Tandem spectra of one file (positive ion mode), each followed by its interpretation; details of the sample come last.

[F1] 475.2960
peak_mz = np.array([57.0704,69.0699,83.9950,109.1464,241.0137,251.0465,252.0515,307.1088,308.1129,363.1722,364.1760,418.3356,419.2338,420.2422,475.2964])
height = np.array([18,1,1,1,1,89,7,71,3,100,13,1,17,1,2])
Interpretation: Likely formula C28H43O4P ([M+H]+, ion C28H44O4P+). Class: Organic phosphoric acids and derivatives. Estimated probability 0.90. Observed at 7.7 min.
Assigned peaks: 475.2964 C28H44O4P+ (precursor); 419.2338 C24H36O4P+; 363.1722 C20H28O4P+; 307.1088 C16H20O4P+; 251.0465 C12H12O4P+; 57.0704 C4H9+
Structure candidates for C28H43O4P [M+H]+, most likely first: bis(2,4-ditert-butylphenyl) hydrogen phosphate, CC(C)(C)c1ccc(OP(=O)(O)Oc2ccc(C(C)(C)C)cc2C(C)(C)C)c(C(C)(C)C)c1 0.30; bis(2,6-ditert-butylphenyl) hydrogen phosphate, CC(C)(C)c1cccc(C(C)(C)C)c1OP(=O)(O)Oc1c(C(C)(C)C)cccc1C(C)(C)C 0.07; CC(C)(C)CC(C)(C)c1ccc(OP(=O)(O)Oc2ccc(C(C)(C)CC(C)(C)C)cc2)cc1 0.04; bis(3,5-ditert-butylphenyl) hydrogen phosphate, CC(C)(C)c1cc(OP(=O)(O)Oc2cc(C(C)(C)C)cc(C(C)(C)C)c2)cc(C(C)(C)C)c1 0.03; other 0.56

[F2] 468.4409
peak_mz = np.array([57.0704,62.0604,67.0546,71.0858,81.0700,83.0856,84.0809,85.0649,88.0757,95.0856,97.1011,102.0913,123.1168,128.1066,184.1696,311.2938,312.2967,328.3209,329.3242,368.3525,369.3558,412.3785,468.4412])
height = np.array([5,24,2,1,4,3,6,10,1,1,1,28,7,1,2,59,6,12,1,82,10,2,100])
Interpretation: Likely CCCCCCCCCCCCCCCCCC(=O)OCCN1C(C)(C)CC(O)CC1(C)C or a close isomer (C29H57NO3, [M+H]+). Class: Fatty Acyls. Estimated probability 0.72. Observed at 7.8 min.
Assigned peaks: 468.4412 C29H58NO3+ (precursor); 368.3525 C23H46NO2+; 328.3209 C20H42NO2+; 311.2938 C20H39O2+; 123.1168 C9H15+; 102.0913 C5H12NO+; 85.0649 C5H9O+; 84.0809 C5H10N+; 81.0700 C6H9+; 62.0604 C2H8NO+; 57.0704 C4H9+
Structure candidates for C29H57NO3 [M+H]+, most likely first: CCCCCCCCCCCCCCCCCC(=O)OCCN1C(C)(C)CC(O)CC1(C)C 0.72; other 0.28

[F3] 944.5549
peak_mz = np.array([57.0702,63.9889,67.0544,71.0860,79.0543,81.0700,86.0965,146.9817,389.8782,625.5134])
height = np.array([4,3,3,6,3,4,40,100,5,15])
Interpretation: Low-mass fragments fit 86.0965 C5H12N+, 71.0860 C5H11+. Possible markers: 86.0965 (leucine or isoleucine immonium). Observed at 7.7 min.

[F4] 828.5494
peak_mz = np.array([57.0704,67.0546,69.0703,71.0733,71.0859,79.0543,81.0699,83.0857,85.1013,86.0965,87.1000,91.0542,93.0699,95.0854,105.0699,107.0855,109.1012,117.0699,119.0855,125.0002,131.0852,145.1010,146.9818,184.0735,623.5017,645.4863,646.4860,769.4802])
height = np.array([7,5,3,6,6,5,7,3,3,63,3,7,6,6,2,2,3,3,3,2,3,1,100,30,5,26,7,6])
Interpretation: Likely formula C46H80NO8P ([M+Na]+, ion C46H80NNaO8P+). Estimated probability 0.84. Observed at 7.7 min.
Assigned peaks: 769.4802 C43H71NaO8P+; 146.9818 C2H5NaO4P+; 95.0854 C7H11+; 93.0699 C7H9+; 91.0542 C7H7+; 86.0965 C5H12N+; 81.0699 C6H9+; 79.0543 C6H7+; 71.0859 C5H11+; 67.0546 C5H7+; 57.0704 C4H9+

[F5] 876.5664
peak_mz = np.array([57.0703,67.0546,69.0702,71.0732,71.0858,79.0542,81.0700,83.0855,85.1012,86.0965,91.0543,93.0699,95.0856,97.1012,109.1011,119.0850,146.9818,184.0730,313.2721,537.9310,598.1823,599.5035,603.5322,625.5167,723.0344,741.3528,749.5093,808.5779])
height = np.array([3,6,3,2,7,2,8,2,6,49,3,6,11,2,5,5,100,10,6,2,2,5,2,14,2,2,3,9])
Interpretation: Low-mass fragments fit 109.1011 C8H13+, 95.0856 C7H11+, 93.0699 C7H9+, 86.0965 C5H12N+, 85.1012 C6H13+, 81.0700 C6H9+, 71.0858 C5H11+, 67.0546 C5H7+. Observed at 7.6 min.

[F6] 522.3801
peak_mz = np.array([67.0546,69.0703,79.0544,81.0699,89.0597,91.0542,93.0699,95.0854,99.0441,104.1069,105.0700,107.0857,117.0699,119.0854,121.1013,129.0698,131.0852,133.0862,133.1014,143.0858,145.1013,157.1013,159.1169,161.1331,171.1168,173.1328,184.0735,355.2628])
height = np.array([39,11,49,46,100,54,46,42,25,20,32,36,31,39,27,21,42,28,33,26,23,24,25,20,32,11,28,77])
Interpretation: Likely formula C30H48O6 ([M+NH4]+, ion C30H52NO6+). Estimated probability 0.87. Observed at 7.8 min.
Assigned peaks: 184.0735 C9H12O4+•; 173.1328 C13H17+; 171.1168 C13H15+; 161.1331 C12H17+; 159.1169 C12H15+; 157.1013 C12H13+; 145.1013 C11H13+; 143.0858 C11H11+; 133.1014 C10H13+; 131.0852 C10H11+; 129.0698 C10H9+; 121.1013 C9H13+; 119.0854 C9H11+; 117.0699 C9H9+; 107.0857 C8H11+; 105.0700 C8H9+; 99.0441 C5H7O2+; 95.0854 C7H11+; 93.0699 C7H9+; 91.0542 C7H7+; 81.0699 C6H9+; 79.0544 C6H7+; 69.0703 C5H9+; 67.0546 C5H7+

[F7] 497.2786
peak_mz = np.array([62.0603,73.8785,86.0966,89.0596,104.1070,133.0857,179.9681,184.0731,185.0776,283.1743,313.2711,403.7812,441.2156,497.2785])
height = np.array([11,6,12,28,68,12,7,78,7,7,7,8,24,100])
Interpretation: Mass differences fit C4H8 to 441.2156. Low-mass fragments fit 133.0857 C6H13O3+, 104.1070 C5H14NO+, 89.0596 C4H9O2+, 86.0966 C5H12N+, 62.0603 C2H8NO+. Possible markers: 133.0857 (polyethylene glycol unit), 104.1070 (choline), 89.0596 (polyethylene glycol unit). Observed at 7.8 min.

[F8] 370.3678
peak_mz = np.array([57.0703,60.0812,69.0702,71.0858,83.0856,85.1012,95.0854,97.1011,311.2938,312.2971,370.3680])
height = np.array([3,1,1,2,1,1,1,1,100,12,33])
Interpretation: Likely Choline stearate, CCCCCCCCCCCCCCCCCC(=O)OCC[N+](C)(C)C or a close isomer (C23H48NO2, [M]+). Estimated probability 0.79. Observed at 7.7 min.
Assigned peaks: 370.3680 C23H48NO2+ (precursor); 311.2938 C20H39O2+
Structure candidates for C23H48NO2 [M]+, most likely first: Choline stearate, CCCCCCCCCCCCCCCCCC(=O)OCC[N+](C)(C)C 0.79; other 0.21

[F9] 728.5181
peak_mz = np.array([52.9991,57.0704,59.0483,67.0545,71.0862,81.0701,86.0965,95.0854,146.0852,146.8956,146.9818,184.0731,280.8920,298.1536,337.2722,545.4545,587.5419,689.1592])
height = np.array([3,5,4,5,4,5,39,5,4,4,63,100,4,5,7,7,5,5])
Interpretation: Tentative composition C38H76NNaO8P+. Estimated probability 0.87. Observed at 7.8 min.
Assigned peaks: 298.1536 C13H26NNaO3P+; 146.9818 C2H5NaO4P+; 95.0854 C7H11+; 86.0965 C5H12N+; 81.0701 C6H9+; 71.0862 C5H11+; 67.0545 C5H7+; 57.0704 C4H9+

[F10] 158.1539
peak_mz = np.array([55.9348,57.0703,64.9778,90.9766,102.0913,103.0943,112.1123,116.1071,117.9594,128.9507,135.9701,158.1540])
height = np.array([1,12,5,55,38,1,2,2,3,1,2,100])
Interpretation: Likely formula C9H19NO ([M+H]+, ion C9H20NO+). Observed at 7.7 min.

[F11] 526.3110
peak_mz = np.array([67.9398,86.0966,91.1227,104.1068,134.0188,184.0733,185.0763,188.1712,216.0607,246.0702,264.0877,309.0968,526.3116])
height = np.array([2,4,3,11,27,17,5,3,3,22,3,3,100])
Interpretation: Tentative composition C24H49NO9P+. A better scan would help confirm this. Observed at 7.7 min.

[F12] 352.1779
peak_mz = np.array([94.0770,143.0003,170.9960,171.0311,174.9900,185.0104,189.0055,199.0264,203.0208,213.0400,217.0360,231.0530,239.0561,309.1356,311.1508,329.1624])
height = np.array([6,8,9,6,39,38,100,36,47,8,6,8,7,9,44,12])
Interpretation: Likely metal adduct ion. A better scan would help confirm this. Estimated probability 0.72. Observed at 7.7 min.

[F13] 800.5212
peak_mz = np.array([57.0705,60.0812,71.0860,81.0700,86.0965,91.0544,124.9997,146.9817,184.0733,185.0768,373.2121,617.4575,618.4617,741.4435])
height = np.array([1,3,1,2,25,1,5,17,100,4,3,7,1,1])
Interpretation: Tentative composition C44H76NNaO8P+. Estimated probability 0.81. Observed at 7.7 min.
Assigned peaks: 617.4575 C41H61O4+; 146.9817 C2H5NaO4P+; 86.0965 C5H12N+

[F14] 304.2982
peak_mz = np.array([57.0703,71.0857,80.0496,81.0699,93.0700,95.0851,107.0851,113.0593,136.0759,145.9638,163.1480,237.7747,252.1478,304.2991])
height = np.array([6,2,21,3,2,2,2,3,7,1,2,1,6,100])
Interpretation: Likely Cetylpyridinium, CCCCCCCCCCCCCCCC[n+]1ccccc1 or a close isomer (C21H38N, [M]+). Estimated probability 0.83. Observed at 7.7 min.
Assigned peaks: 304.2991 C21H38N+ (precursor); 163.1480 C12H19+; 107.0851 C8H11+; 95.0851 C7H11+; 93.0700 C7H9+; 81.0699 C6H9+; 80.0496 C5H6N+; 71.0857 C5H11+; 57.0703 C4H9+
Structure candidates for C21H38N [M]+, most likely first: Cetylpyridinium, CCCCCCCCCCCCCCCC[n+]1ccccc1 0.83; other 0.17

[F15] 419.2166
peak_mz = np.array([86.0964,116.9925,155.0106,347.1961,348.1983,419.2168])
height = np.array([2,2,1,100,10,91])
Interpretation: Tentative formulas, best first: C22H31N2O6+ (75% of fragment height). Observed at 7.7 min.

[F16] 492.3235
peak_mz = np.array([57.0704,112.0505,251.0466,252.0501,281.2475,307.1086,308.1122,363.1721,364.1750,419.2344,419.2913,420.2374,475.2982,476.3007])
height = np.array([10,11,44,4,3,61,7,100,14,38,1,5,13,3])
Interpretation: [M+NH4]+ of C28H43O4P; best candidate, uncertain: bis(2,4-ditert-butylphenyl) hydrogen phosphate, CC(C)(C)c1ccc(OP(=O)(O)Oc2ccc(C(C)(C)C)cc2C(C)(C)C)c(C(C)(C)C)c1. Class: Organic phosphoric acids and derivatives. Estimated probability 0.64. Observed at 7.7 min.
Assigned peaks: 475.2982 C28H44O4P+; 419.2344 C24H36O4P+; 363.1721 C20H28O4P+; 307.1086 C16H20O4P+; 251.0466 C12H12O4P+; 57.0704 C4H9+
Structure candidates for C28H43O4P [M+NH4]+, most likely first: bis(2,4-ditert-butylphenyl) hydrogen phosphate, CC(C)(C)c1ccc(OP(=O)(O)Oc2ccc(C(C)(C)C)cc2C(C)(C)C)c(C(C)(C)C)c1 0.64; bis(2,6-ditert-butylphenyl) hydrogen phosphate, CC(C)(C)c1cccc(C(C)(C)C)c1OP(=O)(O)Oc1c(C(C)(C)C)cccc1C(C)(C)C 0.04; bis(3,5-ditert-butylphenyl) hydrogen phosphate, CC(C)(C)c1cc(OP(=O)(O)Oc2cc(C(C)(C)C)cc(C(C)(C)C)c2)cc(C(C)(C)C)c1 0.03; other 0.29

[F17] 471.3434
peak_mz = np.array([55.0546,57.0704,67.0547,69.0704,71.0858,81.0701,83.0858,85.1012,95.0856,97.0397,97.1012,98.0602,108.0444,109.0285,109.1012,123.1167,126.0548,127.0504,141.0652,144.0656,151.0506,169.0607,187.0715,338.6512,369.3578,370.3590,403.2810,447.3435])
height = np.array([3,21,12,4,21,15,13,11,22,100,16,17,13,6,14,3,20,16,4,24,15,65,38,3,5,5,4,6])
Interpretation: Low-mass fragments fit 169.0607 C7H9N2O3+, 144.0656 C6H10NO3+, 127.0504 C5H7N2O2+, 126.0548 C6H8NO2+, 109.1012 C8H13+, 109.0285 C6H5O2+, 108.0444 C6H6NO+, 98.0602 C5H8NO+, 97.1012 C7H13+, 97.0397 C4H5N2O+, 95.0856 C7H11+, 85.1012 C6H13+, 83.0858 C6H11+, 81.0701 C6H9+, 71.0858 C5H11+, 67.0547 C5H7+, 57.0704 C4H9+. Observed at 7.7 min.

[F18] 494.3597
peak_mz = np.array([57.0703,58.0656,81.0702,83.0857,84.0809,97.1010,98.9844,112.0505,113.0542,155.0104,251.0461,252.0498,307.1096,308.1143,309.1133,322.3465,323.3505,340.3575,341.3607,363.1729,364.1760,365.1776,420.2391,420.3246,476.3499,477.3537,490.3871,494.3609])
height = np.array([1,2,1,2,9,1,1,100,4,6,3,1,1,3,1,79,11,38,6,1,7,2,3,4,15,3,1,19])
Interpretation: Composition C25H53NO6P+; not identified further. Estimated probability 0.99. Observed at 7.7 min.
Assigned peaks: 494.3609 C25H53NO6P+ (precursor); 476.3499 C25H51NO5P+; 340.3575 C22H46NO+; 322.3465 C22H44N+; 155.0104 C3H8O5P+; 84.0809 C5H10N+

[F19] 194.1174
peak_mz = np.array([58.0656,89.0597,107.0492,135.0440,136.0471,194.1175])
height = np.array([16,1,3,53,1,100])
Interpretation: [M]+ of C11H16NO2; best candidate, uncertain: (4-carboxyphenyl)methyl-trimethylazanium, C[N+](C)(C)Cc1ccc(C(=O)O)cc1. Estimated probability 0.58. Observed at 7.7 min.
Assigned peaks: 194.1175 C11H16NO2+ (precursor); 135.0440 C8H7O2+; 107.0492 C7H7O+; 58.0656 C3H8N+
Structure candidates for C11H16NO2 [M]+, most likely first: (4-carboxyphenyl)methyl-trimethylazanium, C[N+](C)(C)Cc1ccc(C(=O)O)cc1 0.58; (3-carboxyphenyl)methyl-trimethylazanium, C[N+](C)(C)Cc1cccc(C(=O)O)c1 0.06; other 0.36
